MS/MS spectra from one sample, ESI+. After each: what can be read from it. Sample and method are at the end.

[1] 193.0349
173.1068,8;
148.0480,6;
145.0392,6;
144.0853,8;
139.0023,45;
131.0204,7;
129.0218,21;
117.1062,6;
115.0028,20 <C4H3O4+>;
113.0219,10;
112.0123,17;
111.0077,100 <C5H3O3+>;
108.9789,6;
106.9994,6;
106.0676,8;
103.0190,7;
102.0376,7;
94.0516,7;
87.0075,35 <C3H3O3+>;
86.0585,7;
86.0032,8;
83.0599,9
Result: Ion formula probably C6H9O7+. Another ion of the same compound would help confirm this. Elutes at 0.5 min.

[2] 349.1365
349.1353,21 <precursor>;
290.0852,7;
245.1245,31 <C9H17N4O4+>;
236.0568,23 <C11H10NO5+>;
235.0711,17 <C11H11N2O4+>;
226.0737,6;
208.0609,8 <C10H10NO4+>;
190.0485,10;
176.1225,13;
175.1190,100 <C6H15N4O2+>;
174.0389,10 <C6H8NO5+>;
173.1285,6 <C8H17N2O2+>;
160.0965,18 <C7H14NO3+>;
158.0929,14 <C6H12N3O2+>;
142.0859,25 <C7H12NO2+>;
138.0181,11 <C6H4NO3+>;
136.0618,7;
130.0964,12 <C5H12N3O+>;
125.0586,8;
116.0699,28 <C5H10NO2+>;
115.0860,7 <C5H11N2O+>;
112.0863,11 <C5H10N3+>
Result: Likely formula C12H20N4O8 ([M+H]+, ion C12H21N4O8+). Likely class: Carboxylic acids and derivatives. Elutes at 0.5 min.
Chance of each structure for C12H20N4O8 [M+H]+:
  N=C(N)NCCCC(NC(=O)C(O)(CC(=O)O)CC(=O)O)C(=O)O 26%
  N2-(2-Carboxymethyl-2-hydroxysuccinoyl)arginine, COC(=O)C(O)(CC(=O)O)C(=O)NC(CCCNC(=N)N)C(=O)O 6%
  none of these 68%

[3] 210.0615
193.0953,7;
185.1684,6;
171.0955,9;
157.0133,10 <C6H5O5+>;
144.0852,10;
140.0045,9;
139.0026,100;
133.0766,7;
130.0282,7;
129.0189,47 <C5H5O4+>;
123.0805,7;
122.0591,9;
120.0486,7;
115.0041,10;
113.0070,6 <CH5O6+>;
112.0086,10;
111.0074,80 <C5H3O3+>;
104.0560,7;
92.9939,6;
91.0559,7;
87.0104,13;
81.0498,10
Result: Likely formula C6H8O7 ([M+NH4]+, ion C6H12NO7+). A better scan would help confirm this. Elutes at 0.5 min.
Chance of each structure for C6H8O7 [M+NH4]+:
  Citric acid, O=C(O)CC(O)(CC(=O)O)C(=O)O 35%
  none of these 65%

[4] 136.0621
136.0615,30 <precursor>;
121.0725,6;
121.0265,8;
120.0389,10;
120.0246,13;
119.0349,100 <C5H3N4+>;
110.0566,5;
107.0465,7;
103.0556,12;
94.0669,6;
92.0471,6;
92.0246,29 <C4H2N3+>;
91.0510,12;
77.0370,10
Result: Ion formula C5H6N5+; adduct and structure open. A better scan would help confirm this. Elutes at 0.8 min.

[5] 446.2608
310.1736,9;
270.1771,13 <C8H24N5O5+>;
244.1644,18 <C11H22N3O3+>;
240.1337,38 <C11H18N3O3+>;
224.1774,13;
223.1459,9;
222.1255,9;
203.0666,10 <C7H11N2O5+>;
195.1539,9;
166.0860,16 <C9H12NO2+>;
157.0666,11;
153.0558,20;
153.0362,11;
152.0556,100;
147.1120,27 <C6H15N2O2+>;
130.0872,10 <C6H12NO2+>;
129.1009,69;
124.0352,9;
120.0799,27;
84.0802,13 <C5H10N+>;
84.0470,14;
83.9928,11
Result: Ion formula probably C19H36N5O7+. The call may need more than this one scan. Elutes at 1.0 min.

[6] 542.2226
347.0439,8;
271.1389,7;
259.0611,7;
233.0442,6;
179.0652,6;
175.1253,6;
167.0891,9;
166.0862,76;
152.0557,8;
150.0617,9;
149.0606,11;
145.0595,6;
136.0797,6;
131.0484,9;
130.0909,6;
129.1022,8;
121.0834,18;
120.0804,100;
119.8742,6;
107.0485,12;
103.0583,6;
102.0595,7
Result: Fragments with one fitting formula: 145.0595 C5H9N2O3+. Elutes at 1.0 min.

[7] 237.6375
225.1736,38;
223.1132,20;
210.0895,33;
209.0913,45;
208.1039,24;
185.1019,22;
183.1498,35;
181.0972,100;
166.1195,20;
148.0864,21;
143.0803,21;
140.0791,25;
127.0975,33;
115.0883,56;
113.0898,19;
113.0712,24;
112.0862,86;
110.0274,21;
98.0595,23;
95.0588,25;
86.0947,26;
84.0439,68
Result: No annotation. Elutes at 1.1 min.

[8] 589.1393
589.1365,6 <precursor>;
480.1055,8 <C17H19N7O8P+>;
478.0961,19;
327.0478,12;
309.0356,20;
306.0460,5;
248.0745,6;
226.0839,11;
213.0176,8;
211.0582,5;
193.0495,5;
181.0480,9;
163.0389,5;
159.1147,4;
153.0588,14;
152.0565,100 <C5H6N5O+>;
116.0754,4;
112.0500,41 <C4H6N3O+>;
98.0339,4;
97.0497,8;
97.0283,56 <C5H5O2+>;
95.0252,9
Result: Tentatively Nc1ccn(C2OC(COP(=O)(O)OC3C(CO)OC(n4cnc5c(=O)[nH]c(N)nc54)C3O)C(O)C2O)c(=O)n1 or a related isomer (C19H25N8O12P, [M+H]+). Elutes at 1.1 min.
Chance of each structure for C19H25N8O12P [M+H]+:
  Nc1ccn(C2OC(COP(=O)(O)OC3C(CO)OC(n4cnc5c(=O)[nH]c(N)nc54)C3O)C(O)C2O)c(=O)n1 14%
  N=c1ccn(C2OC(CO)C(O)C2OP(=O)(O)OCC2OC(n3cnc4c(O)nc(=N)[nH]c43)C(O)C2O)c(O)n1 12%
  Nc1ccn(C2OC(CO)C(OP(=O)(O)OCC3OC(n4cnc5c(=O)[nH]c(N)nc54)C(O)C3O)C2O)c(=O)n1 6%
  none of these 68%

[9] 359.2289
326.1368,9;
306.2444,12;
285.8505,11;
262.1586,10;
260.1618,15;
229.1190,12 <C10H17N2O4+>;
199.1261,11;
185.1643,58 <C10H21N2O+>;
181.1427,9;
170.0263,13;
163.0357,12 <C4H7N2O5+>;
152.0739,11;
147.0770,100 <C5H11N2O3+>;
137.1092,9;
136.0752,11 <C8H10NO+>;
130.0494,99 <C5H8NO3+>;
127.0393,24 <C6H7O3+>;
120.0840,10;
97.0661,11;
86.0966,32 <C5H12N+>;
84.0832,13;
84.0431,17
Result: Ion formula probably C16H31N4O5+. Elutes at 1.2 min.
Chance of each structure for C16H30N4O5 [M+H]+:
  Val-Ile-Gln, CCC(C)C(NC(=O)C(N)C(C)C)C(=O)NC(CCC(N)=O)C(=O)O 19%
  Val-Leu-Gln, CC(C)CC(NC(=O)C(N)C(C)C)C(=O)NC(CCC(N)=O)C(=O)O 8%
  Leu-Val-Gln, CC(C)CC(N)C(=O)NC(C(=O)NC(CCC(N)=O)C(=O)O)C(C)C 7%
  Ile-Val-Gln, CCC(C)C(N)C(=O)NC(C(=O)NC(CCC(N)=O)C(=O)O)C(C)C 6%
  none of these 60%

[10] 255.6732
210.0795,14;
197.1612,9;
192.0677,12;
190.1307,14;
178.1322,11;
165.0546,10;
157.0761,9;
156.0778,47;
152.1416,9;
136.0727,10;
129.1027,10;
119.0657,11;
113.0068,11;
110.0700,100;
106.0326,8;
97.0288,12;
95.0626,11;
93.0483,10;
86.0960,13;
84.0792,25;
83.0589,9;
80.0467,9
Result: Not annotated. Elutes at 1.4 min.

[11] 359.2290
261.1623,3;
260.1604,19 <C11H22N3O4+>;
246.1448,4 <C10H20N3O4+>;
243.1313,8;
226.1081,2;
213.1603,4;
197.1110,2;
186.1698,3;
185.1652,32 <C10H21N2O+>;
163.0383,2;
148.0796,8;
147.0761,91 <C5H11N2O3+>;
136.0800,2;
131.1187,3;
131.0523,2;
130.0498,100 <C5H8NO3+>;
101.0701,5 <C4H9N2O+>;
86.0962,23 <C5H12N+>;
84.0438,18 <C4H6NO+>
Result: Tentatively Val-Ile-Gln, CCC(C)C(NC(=O)C(N)C(C)C)C(=O)NC(CCC(N)=O)C(=O)O or a related isomer (C16H30N4O5, [M+H]+). Likely class: Polypeptides. Elutes at 1.4 min.
Chance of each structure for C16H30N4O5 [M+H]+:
  Val-Leu-Gln, CC(C)CC(NC(=O)C(N)C(C)C)C(=O)NC(CCC(N)=O)C(=O)O 30%
  Val-Ile-Gln, CCC(C)C(NC(=O)C(N)C(C)C)C(=O)NC(CCC(N)=O)C(=O)O 11%
  none of these 59%

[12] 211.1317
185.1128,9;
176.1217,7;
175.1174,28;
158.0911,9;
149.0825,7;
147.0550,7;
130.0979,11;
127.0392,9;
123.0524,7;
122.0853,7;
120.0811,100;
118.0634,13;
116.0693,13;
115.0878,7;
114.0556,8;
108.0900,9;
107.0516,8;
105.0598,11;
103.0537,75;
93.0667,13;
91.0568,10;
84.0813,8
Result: Unassigned. Elutes at 1.7 min.

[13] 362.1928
345.2160,16;
291.1690,20;
243.1290,17;
232.1017,16;
231.0976,100 <C9H15N2O5+>;
220.0954,37 <C12H14NO3+>;
216.1626,22 <C14H20N2+•>;
215.1372,64 <C10H19N2O3+>;
213.0874,90 <C9H13N2O4+>;
188.0670,17 <C6H10N3O4+>;
185.0944,21 <C11H11N3+•>;
170.1182,26 <C9H16NO2+>;
140.0867,15;
140.0696,27 <C7H10NO2+>;
130.0472,22;
120.0651,45;
110.0940,17;
110.0737,16;
107.0547,16;
103.0583,15;
97.0412,15;
86.0960,49 <C5H12N+>
Result: Likely formula C15H27N3O7 ([M+H]+, ion C15H28N3O7+). Elutes at 1.8 min.
Chance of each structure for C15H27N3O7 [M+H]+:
  Leu-Glu-Thr, CC(C)CC(N)C(=O)NC(CCC(=O)O)C(=O)NC(C(=O)O)C(C)O 35%
  Ile-Glu-Thr, CCC(C)C(N)C(=O)NC(CCC(=O)O)C(=O)NC(C(=O)O)C(C)O 16%
  Glu-Ile-Thr, CCC(C)C(NC(=O)C(N)CCC(=O)O)C(=O)NC(C(=O)O)C(C)O 5%
  none of these 44%

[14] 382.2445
382.2491,4 <precursor>;
364.2377,4;
269.1611,18 <C12H21N4O3+>;
251.1534,6 <C17H19N2+>;
234.1248,6;
201.0878,4;
199.1800,15 <C11H23N2O+>;
190.1289,5 <C6H16N5O2+>;
178.1362,4;
166.0665,5;
157.0810,4;
156.0759,100 <C6H10N3O2+>;
137.0778,5;
136.0751,22 <C8H10NO+>;
125.1015,3;
119.0514,3;
111.0779,6;
110.0715,59 <C5H8N3+>;
95.0621,4;
93.0452,7 <C5H5N2+>;
86.0958,20 <C5H12N+>;
83.0586,3
Result: Tentatively CCC(C)C(NC(=O)C(N)CC(C)C)C(=O)NC(Cc1cnc[nH]1)C(=O)O or a related isomer (C18H31N5O4, [M+H]+). Likely class: Polypeptides. Elutes at 1.8 min.

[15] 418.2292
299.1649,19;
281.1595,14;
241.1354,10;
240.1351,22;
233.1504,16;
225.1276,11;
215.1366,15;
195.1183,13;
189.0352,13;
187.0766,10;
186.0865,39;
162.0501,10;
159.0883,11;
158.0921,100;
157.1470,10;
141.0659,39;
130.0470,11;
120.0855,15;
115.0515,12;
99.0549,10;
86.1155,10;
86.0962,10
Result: Fragments with one fitting formula: 99.0549 C4H7N2O+, 86.0962 C5H12N+. Elutes at 2.0 min.

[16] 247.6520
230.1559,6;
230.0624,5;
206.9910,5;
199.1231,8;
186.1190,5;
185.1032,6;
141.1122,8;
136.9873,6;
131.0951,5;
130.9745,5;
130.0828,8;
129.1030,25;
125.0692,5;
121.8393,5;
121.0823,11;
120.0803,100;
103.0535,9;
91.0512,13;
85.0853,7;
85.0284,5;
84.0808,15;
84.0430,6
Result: Unknown. Elutes at 2.4 min.

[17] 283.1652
266.1404,12 <C14H20NO4+>;
216.1265,5;
195.1155,8;
195.0605,6;
187.0914,7;
177.1744,4;
170.9912,4;
167.1262,4;
167.0701,5 <C9H11O3+>;
157.9730,4;
156.0904,4;
154.0562,12;
153.0547,100 <C8H9O3+>;
152.0435,4;
138.0303,9;
135.1210,5;
130.0875,4;
126.0629,4;
125.0714,7 <C6H9N2O+>;
116.9820,5;
114.9896,4;
84.0466,4
Result: Likely formula C14H22N2O4 ([M+H]+, ion C14H23N2O4+). Elutes at 2.4 min.

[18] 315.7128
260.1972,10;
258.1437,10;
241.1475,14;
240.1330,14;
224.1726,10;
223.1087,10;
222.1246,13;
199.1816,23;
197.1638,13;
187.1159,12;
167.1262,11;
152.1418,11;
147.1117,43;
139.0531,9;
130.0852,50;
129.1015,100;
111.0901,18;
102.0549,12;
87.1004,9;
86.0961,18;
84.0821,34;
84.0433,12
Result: Fragments with one fitting formula: 102.0549 C4H8NO2+, 86.0961 C5H12N+. Elutes at 2.5 min.

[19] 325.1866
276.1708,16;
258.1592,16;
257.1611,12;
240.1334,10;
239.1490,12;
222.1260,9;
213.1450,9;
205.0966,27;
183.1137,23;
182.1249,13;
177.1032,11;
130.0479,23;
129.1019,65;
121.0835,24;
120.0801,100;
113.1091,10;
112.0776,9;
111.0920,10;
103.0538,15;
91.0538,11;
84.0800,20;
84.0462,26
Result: Fragments with one fitting formula: 111.0920 C6H11N2+, 103.0538 C8H7+, 91.0538 C7H7+, 84.0800 C5H10N+. Ranked ion formulas (unconfirmed): C15H25N4O4+ (score 0.15, explains 83%). Elutes at 2.8 min.

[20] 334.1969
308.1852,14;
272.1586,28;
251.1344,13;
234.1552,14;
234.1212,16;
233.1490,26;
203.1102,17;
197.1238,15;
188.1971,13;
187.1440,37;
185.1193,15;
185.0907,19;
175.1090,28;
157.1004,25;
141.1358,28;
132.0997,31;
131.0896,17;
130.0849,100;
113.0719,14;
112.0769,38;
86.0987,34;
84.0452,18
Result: Fragments with one fitting formula: 113.0719 C5H9N2O+, 84.0452 C4H6NO+. Elutes at 2.8 min.

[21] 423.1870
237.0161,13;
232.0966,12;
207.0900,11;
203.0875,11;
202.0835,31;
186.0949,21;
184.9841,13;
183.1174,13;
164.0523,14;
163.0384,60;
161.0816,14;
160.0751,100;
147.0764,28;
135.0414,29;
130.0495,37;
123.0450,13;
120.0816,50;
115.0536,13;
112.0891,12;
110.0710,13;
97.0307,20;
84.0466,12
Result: Fragments with one fitting formula: 130.0495 C5H8NO3+, 123.0450 C7H7O2+. Elutes at 2.9 min.

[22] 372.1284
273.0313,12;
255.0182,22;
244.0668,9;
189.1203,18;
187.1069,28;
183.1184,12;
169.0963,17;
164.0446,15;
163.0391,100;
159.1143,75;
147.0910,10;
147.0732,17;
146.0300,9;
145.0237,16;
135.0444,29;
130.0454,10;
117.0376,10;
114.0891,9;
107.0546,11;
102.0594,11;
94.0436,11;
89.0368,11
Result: Ion formula C16H22NO9+; adduct and structure open. Some main peaks are unassigned, so the spectrum may be mixed. Elutes at 3.0 min.

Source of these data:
Species: Solanum tuberosum
Instrument: maXis Impact
Study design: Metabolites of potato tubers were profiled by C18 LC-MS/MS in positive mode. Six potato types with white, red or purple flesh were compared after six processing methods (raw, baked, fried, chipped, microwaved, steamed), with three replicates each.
Sample: material: potato tuber; flesh color: White; method: C18 reversed-phase, positive polarity, maXis Impact; strain: Atlantic; treatment: Baked
Data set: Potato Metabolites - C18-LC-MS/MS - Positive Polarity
